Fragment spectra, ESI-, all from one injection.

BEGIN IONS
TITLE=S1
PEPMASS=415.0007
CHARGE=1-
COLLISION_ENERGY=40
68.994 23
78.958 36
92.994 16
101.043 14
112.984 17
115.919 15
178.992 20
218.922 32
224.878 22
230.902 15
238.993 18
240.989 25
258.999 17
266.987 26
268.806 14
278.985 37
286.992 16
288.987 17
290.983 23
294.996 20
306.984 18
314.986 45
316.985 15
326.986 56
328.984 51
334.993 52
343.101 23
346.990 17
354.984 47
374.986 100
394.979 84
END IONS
Likely inorganic or metal-containing ion. This scan alone may not settle the call. (p = 0.78) The spectrum may be mixed. Eluted at 420 s.

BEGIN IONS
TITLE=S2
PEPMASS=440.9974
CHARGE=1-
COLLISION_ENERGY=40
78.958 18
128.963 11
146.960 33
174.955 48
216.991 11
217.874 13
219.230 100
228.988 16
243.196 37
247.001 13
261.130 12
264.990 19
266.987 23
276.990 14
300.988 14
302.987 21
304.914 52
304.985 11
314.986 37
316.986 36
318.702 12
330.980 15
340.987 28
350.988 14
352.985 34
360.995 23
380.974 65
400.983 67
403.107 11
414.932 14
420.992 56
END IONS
Likely inorganic or metal-containing ion. This scan alone may not settle the call. (p = 0.78) The spectrum may be mixed. Eluted at 420 s.

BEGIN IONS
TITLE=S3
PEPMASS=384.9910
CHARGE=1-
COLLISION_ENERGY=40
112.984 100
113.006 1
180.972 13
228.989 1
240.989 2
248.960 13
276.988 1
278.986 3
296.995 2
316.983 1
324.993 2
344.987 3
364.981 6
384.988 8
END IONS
Likely inorganic or metal-containing ion. (p = 0.80) The spectrum may be mixed. Eluted at 420 s.

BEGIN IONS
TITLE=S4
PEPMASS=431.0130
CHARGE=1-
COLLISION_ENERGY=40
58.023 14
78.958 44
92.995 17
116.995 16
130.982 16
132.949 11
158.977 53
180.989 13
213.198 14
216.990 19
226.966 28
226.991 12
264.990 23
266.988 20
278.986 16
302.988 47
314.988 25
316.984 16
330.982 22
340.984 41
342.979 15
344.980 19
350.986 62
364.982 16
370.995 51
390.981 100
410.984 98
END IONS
Likely inorganic or metal-containing ion. This scan alone may not settle the call. (p = 0.78) The spectrum may be mixed. Eluted at 421 s.

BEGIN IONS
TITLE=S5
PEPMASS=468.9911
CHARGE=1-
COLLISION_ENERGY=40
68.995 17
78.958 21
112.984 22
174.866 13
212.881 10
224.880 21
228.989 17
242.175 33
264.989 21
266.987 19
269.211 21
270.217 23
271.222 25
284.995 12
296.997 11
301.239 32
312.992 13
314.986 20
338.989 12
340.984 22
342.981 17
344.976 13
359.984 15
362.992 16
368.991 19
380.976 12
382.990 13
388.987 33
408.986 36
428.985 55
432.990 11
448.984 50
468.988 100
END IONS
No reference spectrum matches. No confident formula. Losses from the precursor: HF to 448.984. The spectrum may be mixed. Eluted at 421 s.

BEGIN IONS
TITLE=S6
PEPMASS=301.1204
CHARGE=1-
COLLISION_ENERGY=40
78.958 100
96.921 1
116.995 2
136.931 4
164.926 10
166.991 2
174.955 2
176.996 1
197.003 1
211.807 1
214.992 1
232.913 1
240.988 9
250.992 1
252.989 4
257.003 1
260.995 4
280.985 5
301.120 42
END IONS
C14H22O5P-; most likely C14H23O5P as [M-H]-. No structure assigned. (p = 0.85). Eluted at 421 s.
Peak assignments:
m/z 301.120 C14H22O5P- (precursor)
m/z 78.958 O3P-

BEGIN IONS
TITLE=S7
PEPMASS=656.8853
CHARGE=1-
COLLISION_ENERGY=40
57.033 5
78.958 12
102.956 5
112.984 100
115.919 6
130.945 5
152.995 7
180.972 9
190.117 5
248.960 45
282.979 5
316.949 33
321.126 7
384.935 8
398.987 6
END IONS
Likely inorganic or metal-containing ion. (p = 0.80). Eluted at 421 s.

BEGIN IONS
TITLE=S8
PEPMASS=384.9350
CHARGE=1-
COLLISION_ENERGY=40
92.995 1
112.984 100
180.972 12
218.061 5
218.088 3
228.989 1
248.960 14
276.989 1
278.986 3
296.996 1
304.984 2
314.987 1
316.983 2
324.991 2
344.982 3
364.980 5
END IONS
Reads as salt cluster ion (C6O6F9Na2-). (p = 0.96). Eluted at 422 s.

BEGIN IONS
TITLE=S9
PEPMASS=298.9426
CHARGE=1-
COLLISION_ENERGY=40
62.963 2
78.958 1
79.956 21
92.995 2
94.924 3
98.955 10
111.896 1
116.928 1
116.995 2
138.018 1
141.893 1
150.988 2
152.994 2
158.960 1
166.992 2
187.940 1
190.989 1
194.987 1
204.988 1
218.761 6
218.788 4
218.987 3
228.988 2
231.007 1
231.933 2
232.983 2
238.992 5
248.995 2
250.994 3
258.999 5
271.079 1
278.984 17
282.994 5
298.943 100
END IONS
Likely inorganic or metal-containing ion. This scan alone may not settle the call. (p = 0.78). Eluted at 422 s.

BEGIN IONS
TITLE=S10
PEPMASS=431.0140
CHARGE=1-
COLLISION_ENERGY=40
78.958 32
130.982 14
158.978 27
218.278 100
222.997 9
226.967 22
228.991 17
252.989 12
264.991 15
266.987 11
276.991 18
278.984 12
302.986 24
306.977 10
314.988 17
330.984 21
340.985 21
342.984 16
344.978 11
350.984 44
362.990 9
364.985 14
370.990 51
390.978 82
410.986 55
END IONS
Likely inorganic or metal-containing ion. (p = 0.80) The spectrum may be mixed. Eluted at 422 s.

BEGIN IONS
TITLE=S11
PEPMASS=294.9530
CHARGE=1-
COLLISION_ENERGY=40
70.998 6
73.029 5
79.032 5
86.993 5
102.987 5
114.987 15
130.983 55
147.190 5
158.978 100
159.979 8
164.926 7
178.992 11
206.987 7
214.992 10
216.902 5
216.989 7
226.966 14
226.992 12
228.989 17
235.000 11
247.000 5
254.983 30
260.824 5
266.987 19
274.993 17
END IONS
Likely inorganic or metal-containing ion. (p = 0.80) The spectrum may be mixed. Eluted at 422 s.

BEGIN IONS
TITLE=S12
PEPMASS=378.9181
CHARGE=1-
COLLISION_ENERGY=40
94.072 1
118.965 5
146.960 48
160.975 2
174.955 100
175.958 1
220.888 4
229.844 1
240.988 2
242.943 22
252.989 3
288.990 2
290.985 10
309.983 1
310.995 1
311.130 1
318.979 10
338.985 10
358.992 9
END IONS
Likely inorganic or metal-containing ion. (p = 0.80). Eluted at 422 s.

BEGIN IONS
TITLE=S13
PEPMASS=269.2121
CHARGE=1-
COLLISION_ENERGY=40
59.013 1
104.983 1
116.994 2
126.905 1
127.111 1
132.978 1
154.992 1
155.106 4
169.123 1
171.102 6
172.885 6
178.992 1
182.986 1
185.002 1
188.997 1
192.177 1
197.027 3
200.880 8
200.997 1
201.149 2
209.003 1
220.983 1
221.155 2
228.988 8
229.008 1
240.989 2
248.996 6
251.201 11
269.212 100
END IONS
Probably FA 16:1;O, C16H30O3, as [M-H]-. Eluted at 422 s.

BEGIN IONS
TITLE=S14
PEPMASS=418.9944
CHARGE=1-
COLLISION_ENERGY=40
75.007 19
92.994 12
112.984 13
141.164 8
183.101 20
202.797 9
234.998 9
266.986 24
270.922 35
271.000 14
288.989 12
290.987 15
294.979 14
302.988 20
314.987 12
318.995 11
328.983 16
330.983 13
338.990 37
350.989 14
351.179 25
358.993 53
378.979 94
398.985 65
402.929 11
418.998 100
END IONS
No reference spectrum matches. No confident formula. Losses from the precursor: HF to 398.985. The spectrum may be mixed. Eluted at 422 s.

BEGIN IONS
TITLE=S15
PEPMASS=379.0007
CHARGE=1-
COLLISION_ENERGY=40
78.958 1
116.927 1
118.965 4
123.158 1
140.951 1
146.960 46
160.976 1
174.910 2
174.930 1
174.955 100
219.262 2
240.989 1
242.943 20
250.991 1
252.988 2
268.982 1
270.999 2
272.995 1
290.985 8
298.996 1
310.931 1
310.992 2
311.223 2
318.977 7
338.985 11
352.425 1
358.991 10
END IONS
Likely inorganic or metal-containing ion. (p = 0.80) The spectrum may be mixed. Eluted at 423 s.

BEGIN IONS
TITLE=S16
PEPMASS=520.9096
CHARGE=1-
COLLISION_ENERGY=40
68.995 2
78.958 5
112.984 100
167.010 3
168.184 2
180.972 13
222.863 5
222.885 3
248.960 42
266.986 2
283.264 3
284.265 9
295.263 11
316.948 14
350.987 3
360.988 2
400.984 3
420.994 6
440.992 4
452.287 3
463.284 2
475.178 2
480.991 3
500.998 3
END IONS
Likely inorganic or metal-containing ion. (p = 0.80). Eluted at 423 s.

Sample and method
Organism or sample type: Edwardsiella tarda
Instrument: Agilent 6470A
Sample: strain: ATCC 15947; material: Bacterial cells; treatment: control (no arginine); medium: M9 minimal medium; time: 5 h; chromatography: Normal phase; Agilent ZORBAX Eclipse Plus C18 (100 x 2.1 mm, 3.5 µm)
Title: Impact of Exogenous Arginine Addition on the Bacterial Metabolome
